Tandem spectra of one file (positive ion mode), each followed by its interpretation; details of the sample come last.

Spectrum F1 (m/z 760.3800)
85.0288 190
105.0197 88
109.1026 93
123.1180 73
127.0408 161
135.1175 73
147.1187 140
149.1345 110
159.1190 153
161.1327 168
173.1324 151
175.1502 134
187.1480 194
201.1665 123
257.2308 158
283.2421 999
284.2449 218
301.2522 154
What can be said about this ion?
Fragments with one fitting formula: 173.1324 C13H17+, 161.1327 C12H17+, 135.1175 C10H15+, 85.0288 C4H5O2+. No confident formula. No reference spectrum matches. Retention time: 3.5 min.

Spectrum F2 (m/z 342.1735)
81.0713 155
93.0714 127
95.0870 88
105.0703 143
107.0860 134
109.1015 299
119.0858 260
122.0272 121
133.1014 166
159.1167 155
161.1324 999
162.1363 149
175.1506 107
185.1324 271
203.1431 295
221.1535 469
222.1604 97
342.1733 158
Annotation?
C17H28NO4S+; most likely C17H27NO4S as [M+H]+. No structure assigned. Retention time: 3.6 min.
Assigned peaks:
342.1733 precursor
221.1535 C14H21O2+
203.1431 C14H19O+
185.1324 C14H17+
161.1324 C12H17+
159.1167 C12H15+
133.1014 C10H13+
122.0272 C3H8NO2S+
119.0858 C9H11+
109.1015 C8H13+
107.0860 C8H11+
105.0703 C8H9+

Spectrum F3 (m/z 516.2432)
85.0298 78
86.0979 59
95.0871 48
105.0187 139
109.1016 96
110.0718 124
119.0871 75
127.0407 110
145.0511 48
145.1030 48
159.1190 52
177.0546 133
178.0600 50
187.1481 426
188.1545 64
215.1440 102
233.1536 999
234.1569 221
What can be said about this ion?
C24H38NO11+; most likely C24H34O11 as [M+NH4]+. No structure assigned. This scan alone may not settle the call. Retention time: 3.6 min.
Assigned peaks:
233.1536 C15H21O2+
215.1440 C15H19O+
187.1481 C14H19+
177.0546 C10H9O3+
109.1016 C8H13+
105.0187 C3H5O4+

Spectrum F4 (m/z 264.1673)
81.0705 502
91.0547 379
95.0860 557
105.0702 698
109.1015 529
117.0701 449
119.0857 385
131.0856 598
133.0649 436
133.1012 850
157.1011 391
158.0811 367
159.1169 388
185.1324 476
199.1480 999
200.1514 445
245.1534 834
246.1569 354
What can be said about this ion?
[M+H-H2O]+ of C16H24O4, probably CC1CCCC=CC2CC(O)CC2C(O)C=CC(=O)O1. The selected precursor is its M+1 isotope peak. Retention time: 3.6 min.

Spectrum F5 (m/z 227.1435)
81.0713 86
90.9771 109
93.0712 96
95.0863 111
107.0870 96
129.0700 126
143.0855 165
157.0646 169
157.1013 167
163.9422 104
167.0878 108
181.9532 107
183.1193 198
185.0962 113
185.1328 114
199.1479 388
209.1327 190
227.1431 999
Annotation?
Composition C16H19O+; not identified further. Retention time: 3.6 min.

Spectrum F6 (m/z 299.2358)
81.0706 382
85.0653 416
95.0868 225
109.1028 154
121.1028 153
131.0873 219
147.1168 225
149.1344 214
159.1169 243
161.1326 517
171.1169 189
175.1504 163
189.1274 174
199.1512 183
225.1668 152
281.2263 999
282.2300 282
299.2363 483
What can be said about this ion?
Mass differences fit H2O to 281.2263. Candidate ion formulas, none certain: C21H31O+ (49% of fragment height). If C21H31O+: fragment formulas: 281.2263 C21H29+, 189.1274 C13H17O+, 171.1169 C13H15+, 161.1326 C12H17+, 159.1169 C12H15+, 147.1168 C11H15+, 85.0653 C5H9O+, 81.0706 C6H9+. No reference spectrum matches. Retention time: 3.6 min.

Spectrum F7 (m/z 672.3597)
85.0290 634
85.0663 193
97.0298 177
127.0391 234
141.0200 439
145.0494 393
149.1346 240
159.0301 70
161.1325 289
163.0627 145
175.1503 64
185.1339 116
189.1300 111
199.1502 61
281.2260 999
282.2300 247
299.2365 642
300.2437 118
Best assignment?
C33H54NO13+; most likely C33H50O13 as [M+NH4]+. No structure assigned. Retention time: 3.7 min.

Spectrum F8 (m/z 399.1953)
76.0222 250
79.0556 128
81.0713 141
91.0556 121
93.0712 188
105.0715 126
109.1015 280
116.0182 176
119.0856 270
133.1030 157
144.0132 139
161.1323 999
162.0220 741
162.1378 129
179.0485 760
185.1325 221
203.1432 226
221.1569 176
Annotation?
Fragments with one fitting formula: 161.1323 C12H17+, 119.0856 C9H11+, 109.1015 C8H13+. No confident formula. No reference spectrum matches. Retention time: 3.7 min.

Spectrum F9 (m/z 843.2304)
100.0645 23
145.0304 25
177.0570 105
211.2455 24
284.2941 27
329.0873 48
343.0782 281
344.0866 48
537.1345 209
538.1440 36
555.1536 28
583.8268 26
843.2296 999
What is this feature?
Composition C38H44NaO20+; not identified further. This scan alone may not settle the call. Retention time: 3.7 min.

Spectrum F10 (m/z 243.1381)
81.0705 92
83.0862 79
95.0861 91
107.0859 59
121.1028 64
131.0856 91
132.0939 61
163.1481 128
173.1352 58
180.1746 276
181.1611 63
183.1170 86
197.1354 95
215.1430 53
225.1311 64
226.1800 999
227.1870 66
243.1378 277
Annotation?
Composition C16H19O2+; not identified further. This scan alone may not settle the call. Much of the strong signal is not assigned to this ion. Retention time: 3.8 min.

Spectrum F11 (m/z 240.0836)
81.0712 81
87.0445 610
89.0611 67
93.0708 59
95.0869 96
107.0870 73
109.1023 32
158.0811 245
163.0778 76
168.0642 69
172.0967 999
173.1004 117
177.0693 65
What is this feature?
C9H15NNaO5+; most likely C9H15NO5 as [M+Na]+. No structure assigned. Another ion of the same compound would help confirm this. Retention time: 3.8 min.
Assigned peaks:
172.0967 C8H14NO3+
168.0642 C6H11NNaO3+
158.0811 C7H12NO3+
93.0708 C7H9+
87.0445 C4H7O2+

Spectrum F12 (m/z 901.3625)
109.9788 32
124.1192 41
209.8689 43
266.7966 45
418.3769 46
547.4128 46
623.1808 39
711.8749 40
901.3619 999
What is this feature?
Ion formula probably C48H54N4NaO12+. Another ion of the same compound would help confirm this. Retention time: 3.9 min.

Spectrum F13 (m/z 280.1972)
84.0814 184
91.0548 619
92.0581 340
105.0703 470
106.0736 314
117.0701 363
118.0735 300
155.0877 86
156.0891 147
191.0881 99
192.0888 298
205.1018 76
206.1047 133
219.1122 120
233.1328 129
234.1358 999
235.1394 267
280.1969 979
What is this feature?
No confident formula. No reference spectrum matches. Retention time: 3.9 min.

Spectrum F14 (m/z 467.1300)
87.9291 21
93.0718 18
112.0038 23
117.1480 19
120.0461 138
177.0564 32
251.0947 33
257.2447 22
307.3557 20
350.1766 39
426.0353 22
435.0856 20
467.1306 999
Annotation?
Composition C23H24NaO9+; not identified further. Another ion of the same compound would help confirm this. Retention time: 3.9 min.

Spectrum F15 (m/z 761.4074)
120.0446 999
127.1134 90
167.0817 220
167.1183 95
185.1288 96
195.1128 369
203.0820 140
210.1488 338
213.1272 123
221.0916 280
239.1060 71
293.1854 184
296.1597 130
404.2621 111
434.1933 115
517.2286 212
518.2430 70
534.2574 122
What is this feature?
Fragments with one fitting formula: 167.1183 C9H15N2O+, 167.0817 C8H11N2O2+. No confident formula. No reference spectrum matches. Retention time: 3.9 min.

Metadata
Organism or sample type: Zea mays
Instrument: Q-Exactive
Study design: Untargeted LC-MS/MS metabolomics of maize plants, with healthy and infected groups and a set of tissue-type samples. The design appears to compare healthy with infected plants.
Method: Q-Exactive LC-MS/MS
Study: 3D-Maize I
